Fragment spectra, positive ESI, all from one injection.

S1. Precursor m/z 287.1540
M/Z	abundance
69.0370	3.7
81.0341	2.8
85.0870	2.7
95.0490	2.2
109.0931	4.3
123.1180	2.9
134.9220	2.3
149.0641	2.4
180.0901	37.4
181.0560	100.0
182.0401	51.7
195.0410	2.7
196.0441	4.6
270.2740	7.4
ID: Best ion formula, uncertain: C20H19N2+. This scan alone may not settle the call. Some main peaks are unassigned, so the spectrum may be mixed. Observed at 893 s.

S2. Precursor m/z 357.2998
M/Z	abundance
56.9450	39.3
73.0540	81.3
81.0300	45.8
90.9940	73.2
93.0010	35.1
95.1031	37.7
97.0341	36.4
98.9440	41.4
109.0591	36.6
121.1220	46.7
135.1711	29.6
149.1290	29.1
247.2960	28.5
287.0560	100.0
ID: Best ion formula, uncertain: C21H41O4+. This scan alone may not settle the call. Some main peaks are unassigned, so the spectrum may be mixed. Observed at 893 s.

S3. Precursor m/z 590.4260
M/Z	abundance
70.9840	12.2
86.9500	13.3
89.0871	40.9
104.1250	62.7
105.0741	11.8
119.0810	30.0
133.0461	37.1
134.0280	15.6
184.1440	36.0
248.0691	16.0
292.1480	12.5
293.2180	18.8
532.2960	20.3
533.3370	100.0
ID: Best ion formula, uncertain: C31H60NO9+. This scan alone may not settle the call. Some main peaks are unassigned, so the spectrum may be mixed. Observed at 893 s.

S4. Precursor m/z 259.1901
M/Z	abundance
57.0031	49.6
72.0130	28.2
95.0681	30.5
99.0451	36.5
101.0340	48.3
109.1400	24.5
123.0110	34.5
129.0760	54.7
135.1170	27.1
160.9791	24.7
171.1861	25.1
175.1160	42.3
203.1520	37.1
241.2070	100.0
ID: No confident formula. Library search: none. Observed at 893 s.

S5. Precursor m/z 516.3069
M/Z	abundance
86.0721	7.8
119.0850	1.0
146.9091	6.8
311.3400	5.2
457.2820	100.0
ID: Best ion formula, uncertain: C24H48NNaO7P+. This scan alone may not settle the call. Some main peaks are unassigned, so the spectrum may be mixed. Observed at 893 s.

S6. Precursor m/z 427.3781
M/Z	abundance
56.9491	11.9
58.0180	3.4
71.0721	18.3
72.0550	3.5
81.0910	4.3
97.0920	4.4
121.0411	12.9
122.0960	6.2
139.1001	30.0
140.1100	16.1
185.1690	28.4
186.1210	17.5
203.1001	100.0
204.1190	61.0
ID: The ion is C26H51O4+. This scan alone may not settle the call. Some main peaks are unassigned, so the spectrum may be mixed. Observed at 893 s.

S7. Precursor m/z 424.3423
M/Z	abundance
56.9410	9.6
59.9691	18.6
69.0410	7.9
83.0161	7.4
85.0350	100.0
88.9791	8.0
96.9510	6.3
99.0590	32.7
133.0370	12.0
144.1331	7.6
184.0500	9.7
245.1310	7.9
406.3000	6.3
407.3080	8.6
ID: The ion is C25H46NO4+. This scan alone may not settle the call. Observed at 893 s.

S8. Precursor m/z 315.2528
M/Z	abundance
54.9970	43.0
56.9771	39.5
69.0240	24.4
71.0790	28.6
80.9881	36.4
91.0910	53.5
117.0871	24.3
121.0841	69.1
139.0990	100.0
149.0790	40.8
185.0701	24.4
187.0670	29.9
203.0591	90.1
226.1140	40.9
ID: Best ion formula, uncertain: C18H35O4+. This scan alone may not settle the call. Some main peaks are unassigned, so the spectrum may be mixed. Observed at 893 s.

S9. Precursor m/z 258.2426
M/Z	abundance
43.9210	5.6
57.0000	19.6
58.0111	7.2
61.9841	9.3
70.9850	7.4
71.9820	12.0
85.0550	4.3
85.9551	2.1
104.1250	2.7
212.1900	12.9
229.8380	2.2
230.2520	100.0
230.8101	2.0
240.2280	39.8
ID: Best ion formula, uncertain: C15H32NO2+. Some main peaks are unassigned, so the spectrum may be mixed. Observed at 894 s.

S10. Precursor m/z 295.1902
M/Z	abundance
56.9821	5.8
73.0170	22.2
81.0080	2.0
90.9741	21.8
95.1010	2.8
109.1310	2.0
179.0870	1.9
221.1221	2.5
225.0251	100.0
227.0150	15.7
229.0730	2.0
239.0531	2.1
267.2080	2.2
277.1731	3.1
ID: Reads as siloxane background ion. This scan alone may not settle the call. Estimated probability 0.93. Observed at 894 s.

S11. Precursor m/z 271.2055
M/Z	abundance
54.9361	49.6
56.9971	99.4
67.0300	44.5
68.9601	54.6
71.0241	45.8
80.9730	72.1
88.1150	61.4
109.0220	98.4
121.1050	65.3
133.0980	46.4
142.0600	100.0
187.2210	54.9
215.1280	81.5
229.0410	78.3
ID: No confident formula. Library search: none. Observed at 894 s.

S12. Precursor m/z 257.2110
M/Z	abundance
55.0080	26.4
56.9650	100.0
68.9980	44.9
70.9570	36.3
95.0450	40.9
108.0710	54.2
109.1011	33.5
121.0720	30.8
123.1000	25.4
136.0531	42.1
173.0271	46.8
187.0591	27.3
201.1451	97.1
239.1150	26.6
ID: No confident formula. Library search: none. Observed at 894 s.

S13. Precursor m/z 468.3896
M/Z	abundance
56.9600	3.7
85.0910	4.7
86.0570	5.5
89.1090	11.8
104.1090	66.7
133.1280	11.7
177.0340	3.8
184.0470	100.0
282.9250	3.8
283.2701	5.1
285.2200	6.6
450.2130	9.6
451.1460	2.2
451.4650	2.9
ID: Best ion formula, uncertain: C24H54NO7+. This scan alone may not settle the call. Some main peaks are unassigned, so the spectrum may be mixed. Observed at 894 s.

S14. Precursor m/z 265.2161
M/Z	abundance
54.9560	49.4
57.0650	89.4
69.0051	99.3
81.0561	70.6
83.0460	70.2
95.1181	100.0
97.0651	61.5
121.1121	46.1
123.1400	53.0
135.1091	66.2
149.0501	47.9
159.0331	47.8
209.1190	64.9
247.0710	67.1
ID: No confident formula. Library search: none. Observed at 894 s.

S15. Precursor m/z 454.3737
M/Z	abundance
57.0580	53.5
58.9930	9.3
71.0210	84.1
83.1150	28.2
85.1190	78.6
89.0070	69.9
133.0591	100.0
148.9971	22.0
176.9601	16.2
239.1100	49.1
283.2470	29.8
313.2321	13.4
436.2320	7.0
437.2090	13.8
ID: The ion is C23H52NO7+. This scan alone may not settle the call. Some main peaks are unassigned, so the spectrum may be mixed. Observed at 895 s.

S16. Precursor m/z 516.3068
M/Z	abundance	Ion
86.1021	6.5
103.1230	4.1
104.1070	55.9	C5H14NO+
105.0611	16.0
123.1300	3.8
146.9020	5.8
201.9920	3.8
221.1030	3.3
225.1000	3.4
239.0860	4.5
285.1400	2.6
312.1660	7.5
457.2660	14.3	C22H43NaO6P+ (C2H5NO lost)
458.2640	100.0
ID: Probably LPC 16:1, C24H48NO7P, as [M+Na]+. Estimated probability 0.72. Observed at 895 s.

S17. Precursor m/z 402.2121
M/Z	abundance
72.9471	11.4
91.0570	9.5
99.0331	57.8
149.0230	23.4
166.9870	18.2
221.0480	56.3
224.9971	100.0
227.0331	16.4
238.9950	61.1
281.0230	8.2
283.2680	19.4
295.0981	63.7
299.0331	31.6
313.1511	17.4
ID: Reads as siloxane background ion. This scan alone may not settle the call. Estimated probability 0.93. Observed at 895 s.

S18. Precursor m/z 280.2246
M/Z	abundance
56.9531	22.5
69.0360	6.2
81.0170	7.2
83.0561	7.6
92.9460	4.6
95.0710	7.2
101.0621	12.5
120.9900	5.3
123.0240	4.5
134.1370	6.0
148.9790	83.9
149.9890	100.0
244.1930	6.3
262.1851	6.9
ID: Best ion formula, uncertain: C15H31NNaO2+. This ion alone may not settle the call. Some main peaks are unassigned, so the spectrum may be mixed. Observed at 895 s.

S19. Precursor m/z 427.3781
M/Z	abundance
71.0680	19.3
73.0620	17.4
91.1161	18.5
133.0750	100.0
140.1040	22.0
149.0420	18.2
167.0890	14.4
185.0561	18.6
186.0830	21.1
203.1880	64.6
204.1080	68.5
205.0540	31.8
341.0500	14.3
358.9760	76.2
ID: The ion is C26H51O4+. This scan alone may not settle the call. Some main peaks are unassigned, so the spectrum may be mixed. Observed at 895 s.

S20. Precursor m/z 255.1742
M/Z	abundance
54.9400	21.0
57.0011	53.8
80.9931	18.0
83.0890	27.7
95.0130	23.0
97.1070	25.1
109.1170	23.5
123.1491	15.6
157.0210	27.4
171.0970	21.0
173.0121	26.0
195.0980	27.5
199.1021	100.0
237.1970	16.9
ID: Losses from the precursor: C6H10O4 to 109.1170. No confident formula. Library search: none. Observed at 895 s.

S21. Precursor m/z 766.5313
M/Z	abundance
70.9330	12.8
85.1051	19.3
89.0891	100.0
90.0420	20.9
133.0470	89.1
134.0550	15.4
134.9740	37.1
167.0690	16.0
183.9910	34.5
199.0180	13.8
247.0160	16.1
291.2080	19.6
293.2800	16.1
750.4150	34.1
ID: The ion is C39H76NO13+. This scan alone may not settle the call. Some main peaks are unassigned, so the spectrum may be mixed. Observed at 895 s.

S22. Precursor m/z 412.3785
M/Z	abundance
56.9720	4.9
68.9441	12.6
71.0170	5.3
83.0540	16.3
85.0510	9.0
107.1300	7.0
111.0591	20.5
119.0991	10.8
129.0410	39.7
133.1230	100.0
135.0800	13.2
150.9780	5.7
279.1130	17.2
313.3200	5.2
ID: The ion is C25H50NO3+. This scan alone may not settle the call. Observed at 895 s.

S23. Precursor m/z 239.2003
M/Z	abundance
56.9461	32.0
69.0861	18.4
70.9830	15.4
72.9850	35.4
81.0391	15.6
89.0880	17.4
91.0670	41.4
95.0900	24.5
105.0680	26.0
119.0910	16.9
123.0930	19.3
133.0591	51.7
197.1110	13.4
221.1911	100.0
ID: Best ion formula, uncertain: C15H27O2+. Observed at 895 s.

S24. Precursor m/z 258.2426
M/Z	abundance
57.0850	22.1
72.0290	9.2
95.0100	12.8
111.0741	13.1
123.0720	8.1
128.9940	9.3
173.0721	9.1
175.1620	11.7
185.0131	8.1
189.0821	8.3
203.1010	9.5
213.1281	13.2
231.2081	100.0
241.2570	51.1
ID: Best ion formula, uncertain: C15H32NO2+. Some main peaks are unassigned, so the spectrum may be mixed. Observed at 895 s.

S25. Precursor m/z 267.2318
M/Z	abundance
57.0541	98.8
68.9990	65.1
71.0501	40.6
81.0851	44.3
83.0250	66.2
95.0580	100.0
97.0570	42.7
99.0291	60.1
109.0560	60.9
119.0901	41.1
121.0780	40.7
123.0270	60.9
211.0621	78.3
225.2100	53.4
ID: Best ion formula, uncertain: C17H31O2+. Some main peaks are unassigned, so the spectrum may be mixed. Observed at 895 s.

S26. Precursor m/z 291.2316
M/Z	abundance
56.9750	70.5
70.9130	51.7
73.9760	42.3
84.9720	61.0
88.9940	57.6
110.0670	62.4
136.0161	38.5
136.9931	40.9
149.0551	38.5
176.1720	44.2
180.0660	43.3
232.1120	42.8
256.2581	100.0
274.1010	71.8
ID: Best ion formula, uncertain: C19H31O2+. Some main peaks are unassigned, so the spectrum may be mixed. Observed at 895 s.

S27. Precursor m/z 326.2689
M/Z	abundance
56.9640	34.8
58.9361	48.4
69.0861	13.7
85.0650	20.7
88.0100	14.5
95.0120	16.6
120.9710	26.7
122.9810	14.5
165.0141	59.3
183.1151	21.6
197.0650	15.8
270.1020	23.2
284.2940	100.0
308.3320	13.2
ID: No confident formula. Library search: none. Observed at 896 s.

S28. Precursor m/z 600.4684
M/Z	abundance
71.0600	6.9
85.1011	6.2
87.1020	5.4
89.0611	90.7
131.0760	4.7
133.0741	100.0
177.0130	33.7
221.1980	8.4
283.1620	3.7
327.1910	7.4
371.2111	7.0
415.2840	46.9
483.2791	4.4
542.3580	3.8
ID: The ion is C30H66NO10+. Observed at 896 s.

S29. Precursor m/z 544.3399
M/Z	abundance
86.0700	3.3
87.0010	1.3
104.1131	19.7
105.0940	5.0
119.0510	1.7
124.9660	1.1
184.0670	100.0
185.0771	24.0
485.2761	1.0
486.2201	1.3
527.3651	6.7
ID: The ion is C28H51NO7P+. This scan alone may not settle the call. Some main peaks are unassigned, so the spectrum may be mixed. Observed at 896 s.

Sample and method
Source: Homo sapiens
MS platform: Orbitrap Eclipse
Material: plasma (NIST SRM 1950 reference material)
Method: MS/MS in quadrupole linear ion trap
Study: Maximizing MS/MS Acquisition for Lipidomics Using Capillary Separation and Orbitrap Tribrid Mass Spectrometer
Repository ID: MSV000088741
